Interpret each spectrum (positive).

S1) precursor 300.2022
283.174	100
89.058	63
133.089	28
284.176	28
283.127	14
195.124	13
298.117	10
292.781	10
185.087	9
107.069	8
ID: Neutral losses: NH3 to 283.174. Tentative composition C12H30NO7+. A better scan would help confirm this. Confidence 0.86. Elutes at 1.4 min.

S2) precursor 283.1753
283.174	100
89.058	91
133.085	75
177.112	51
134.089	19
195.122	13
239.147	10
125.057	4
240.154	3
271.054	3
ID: The ion is C12H27O7+. A better scan would help confirm this. Confidence 0.97. Elutes at 1.7 min.

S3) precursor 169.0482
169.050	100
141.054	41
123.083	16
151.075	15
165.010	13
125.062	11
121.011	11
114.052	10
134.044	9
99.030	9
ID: Neutral losses: CO to 141.054. Formula: undetermined. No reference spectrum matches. Elutes at 1.3 min.

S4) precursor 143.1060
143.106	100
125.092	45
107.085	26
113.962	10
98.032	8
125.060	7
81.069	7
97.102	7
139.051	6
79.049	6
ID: Neutral losses: 2 H2O to 107.085. Tentative composition C8H15O2+. A better scan would help confirm this. Elutes at 0.7 min.

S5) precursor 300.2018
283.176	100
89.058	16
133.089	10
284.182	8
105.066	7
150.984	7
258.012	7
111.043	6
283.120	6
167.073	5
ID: Neutral losses: NH3 to 283.176. Tentative composition C12H30NO7+. A better scan would help confirm this. Elutes at 1.4 min.

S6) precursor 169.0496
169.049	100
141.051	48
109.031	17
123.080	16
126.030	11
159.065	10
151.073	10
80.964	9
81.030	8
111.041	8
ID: Ion C8H9O4+, likely [M+H]+ of C8H8O4; structure open. Elutes at 1.4 min.

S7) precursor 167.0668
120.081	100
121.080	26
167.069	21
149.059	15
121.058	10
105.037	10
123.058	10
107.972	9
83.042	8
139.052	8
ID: Formula: undetermined. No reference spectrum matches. Elutes at 0.6 min.

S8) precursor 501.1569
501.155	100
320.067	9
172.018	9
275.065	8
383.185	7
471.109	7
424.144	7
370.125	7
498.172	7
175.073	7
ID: Tentative composition C20H30NaO13+. A better scan would help confirm this. Elutes at 1.7 min.

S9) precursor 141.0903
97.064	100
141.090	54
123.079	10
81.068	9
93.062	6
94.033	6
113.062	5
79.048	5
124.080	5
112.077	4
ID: Neutral losses: H2O to 123.079. The ion is C8H13O2+. A better scan would help confirm this. Confidence 0.91. Elutes at 1.0 min.

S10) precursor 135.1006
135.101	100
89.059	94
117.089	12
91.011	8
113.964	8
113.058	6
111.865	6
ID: Neutral losses: H2O to 117.089, C2H6O to 89.059. Formula: undetermined. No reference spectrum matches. Elutes at 0.7 min.

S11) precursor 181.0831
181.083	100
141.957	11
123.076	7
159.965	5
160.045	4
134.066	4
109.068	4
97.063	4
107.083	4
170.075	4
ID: Neutral losses: C2H2O3 to 107.083. Tentative composition C8H14NaO3+. A better scan would help confirm this. Elutes at 1.0 min.

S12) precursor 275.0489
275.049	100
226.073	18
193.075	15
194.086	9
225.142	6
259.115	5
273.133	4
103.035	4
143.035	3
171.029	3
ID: Tentatively Ensulizole, O=S(=O)(O)c1ccc2nc(-c3ccccc3)[nH]c2c1 (C13H10N2O3S, [M+H]+). Elutes at 1.1 min.

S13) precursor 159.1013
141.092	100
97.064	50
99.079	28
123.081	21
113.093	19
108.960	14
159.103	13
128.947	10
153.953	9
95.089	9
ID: Neutral losses: H2O to 141.092, C2H4O2 to 99.079. Ion C8H15O3+, likely [M+H]+ of C8H14O3; structure open. A better scan would help confirm this. Confidence 0.82. Elutes at 1.1 min.

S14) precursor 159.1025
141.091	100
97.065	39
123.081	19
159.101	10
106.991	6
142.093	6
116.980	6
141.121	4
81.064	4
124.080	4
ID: Neutral losses: H2O to 141.091, 2 H2O to 123.081. By mass alone: 141.091 C8H13O2+, 97.065 C6H9O+. Formula: undetermined. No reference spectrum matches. Elutes at 1.0 min.

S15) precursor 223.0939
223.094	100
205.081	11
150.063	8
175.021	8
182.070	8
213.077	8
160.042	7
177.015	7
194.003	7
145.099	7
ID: Tentative composition C10H16NaO4+. A better scan would help confirm this. Elutes at 1.1 min.

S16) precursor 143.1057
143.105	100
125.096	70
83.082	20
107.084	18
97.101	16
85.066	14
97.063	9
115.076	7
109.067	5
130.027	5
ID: Neutral losses: H2O to 125.096, 2 H2O to 107.084, CH2O2 to 97.101, C2H6O to 97.063. By mass alone: 125.096 C8H13O+, 97.101 C7H13+. Formula: undetermined. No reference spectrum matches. Elutes at 0.8 min.

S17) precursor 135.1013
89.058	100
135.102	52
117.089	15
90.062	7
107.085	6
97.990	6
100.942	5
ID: Neutral losses: C2H6O to 89.058. The ion is C6H15O3+. A better scan would help confirm this. Elutes at 0.7 min.

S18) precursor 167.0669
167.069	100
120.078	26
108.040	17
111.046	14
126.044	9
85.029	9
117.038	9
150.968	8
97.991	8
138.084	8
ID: Formula: undetermined. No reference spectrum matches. Elutes at 0.6 min.

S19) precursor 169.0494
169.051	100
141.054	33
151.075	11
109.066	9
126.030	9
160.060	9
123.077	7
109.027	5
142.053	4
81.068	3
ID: Neutral losses: CO to 141.054, C2H4O2 to 109.027. By mass alone: 141.054 C7H9O3+. Formula: undetermined. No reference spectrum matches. Elutes at 1.4 min.

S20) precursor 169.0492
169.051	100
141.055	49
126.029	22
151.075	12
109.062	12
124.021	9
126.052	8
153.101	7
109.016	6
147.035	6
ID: Neutral losses: CO to 141.055. By mass alone: 141.055 C7H9O3+. Formula: undetermined. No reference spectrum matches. Elutes at 1.4 min.

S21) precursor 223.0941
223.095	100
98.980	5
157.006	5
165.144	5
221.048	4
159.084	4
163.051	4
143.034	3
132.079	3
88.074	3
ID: Tentative composition C10H16NaO4+. A better scan would help confirm this. Elutes at 1.1 min.

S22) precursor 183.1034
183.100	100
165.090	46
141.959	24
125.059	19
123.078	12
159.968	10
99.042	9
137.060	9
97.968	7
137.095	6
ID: By mass alone: 137.060 C8H9O2+. Formula: undetermined. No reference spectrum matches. Elutes at 1.3 min.

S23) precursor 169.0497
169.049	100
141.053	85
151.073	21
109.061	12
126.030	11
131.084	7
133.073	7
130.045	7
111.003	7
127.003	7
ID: Ion C8H9O4+, likely [M+H]+ of C8H8O4; structure open. Elutes at 1.4 min.

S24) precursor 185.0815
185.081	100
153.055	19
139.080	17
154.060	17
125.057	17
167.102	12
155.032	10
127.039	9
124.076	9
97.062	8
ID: Neutral losses: CH4O to 153.055. The ion is C9H13O4+. A better scan would help confirm this. Elutes at 1.7 min.

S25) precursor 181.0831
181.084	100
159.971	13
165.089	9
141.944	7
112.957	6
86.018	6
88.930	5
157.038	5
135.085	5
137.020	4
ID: Tentative composition C8H14NaO3+. A better scan would help confirm this. Elutes at 1.0 min.

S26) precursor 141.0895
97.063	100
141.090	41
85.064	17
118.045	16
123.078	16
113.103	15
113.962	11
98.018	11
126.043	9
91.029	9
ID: Neutral losses: H2O to 123.078. Formula: undetermined. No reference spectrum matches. Elutes at 1.0 min.

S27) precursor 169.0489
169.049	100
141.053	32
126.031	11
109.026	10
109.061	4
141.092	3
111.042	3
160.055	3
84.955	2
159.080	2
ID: Neutral losses: CO to 141.053. Ion C8H9O4+, likely [M+H]+ of C8H8O4; structure open. Elutes at 1.5 min.

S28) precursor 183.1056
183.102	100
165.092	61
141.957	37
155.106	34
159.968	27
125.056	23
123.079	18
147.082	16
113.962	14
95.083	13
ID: Formula: undetermined. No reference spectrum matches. Elutes at 1.3 min.

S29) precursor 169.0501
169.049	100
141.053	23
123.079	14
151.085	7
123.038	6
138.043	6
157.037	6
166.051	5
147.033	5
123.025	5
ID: The ion is C8H9O4+. A better scan would help confirm this. Elutes at 1.3 min.

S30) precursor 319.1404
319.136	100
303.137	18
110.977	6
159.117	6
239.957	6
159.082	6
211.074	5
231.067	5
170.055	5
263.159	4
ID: By mass alone: 170.055 C6H8N3O3+, 159.117 C12H15+. Formula: undetermined. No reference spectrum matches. Elutes at 1.6 min.

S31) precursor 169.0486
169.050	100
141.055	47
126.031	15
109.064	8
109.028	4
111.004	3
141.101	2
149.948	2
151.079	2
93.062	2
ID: Tentative composition C8H9O4+. A better scan would help confirm this. Elutes at 1.5 min.

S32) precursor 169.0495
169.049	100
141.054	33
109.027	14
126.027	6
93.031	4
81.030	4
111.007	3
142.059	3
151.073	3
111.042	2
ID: Neutral losses: CO to 141.054, C2H4O2 to 109.027. Tentatively 2,6-Dimethoxyquinone, COC1=CC(=O)C=C(OC)C1=O (C8H8O4, [M+H]+). Class: Organooxygen compounds. A better scan would help confirm this. Confidence 0.68. Elutes at 1.6 min.
Ranked candidates for C8H8O4 [M+H]+: 2,6-Dimethoxyquinone, COC1=CC(=O)C=C(OC)C1=O (68%); 2,5-Dimethoxy-1,4-benzoquinone, COC1=CC(=O)C(OC)=CC1=O (7%); 3,5-dimethoxycyclohexa-3,5-diene-1,2-dione, COC1=CC(=O)C(=O)C(OC)=C1 (3%); 4,5-dimethoxycyclohexa-3,5-diene-1,2-dione, COC1=CC(=O)C(=O)C=C1OC (3%); not listed (19%)

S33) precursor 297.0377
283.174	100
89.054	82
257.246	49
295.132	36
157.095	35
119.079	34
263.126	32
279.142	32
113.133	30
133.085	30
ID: By mass alone: 133.085 C6H13O3+. Formula: undetermined. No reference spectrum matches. Elutes at 1.4 min.

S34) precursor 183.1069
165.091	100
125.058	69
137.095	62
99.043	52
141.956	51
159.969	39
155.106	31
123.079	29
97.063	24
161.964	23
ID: Formula: undetermined. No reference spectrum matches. Elutes at 1.3 min.
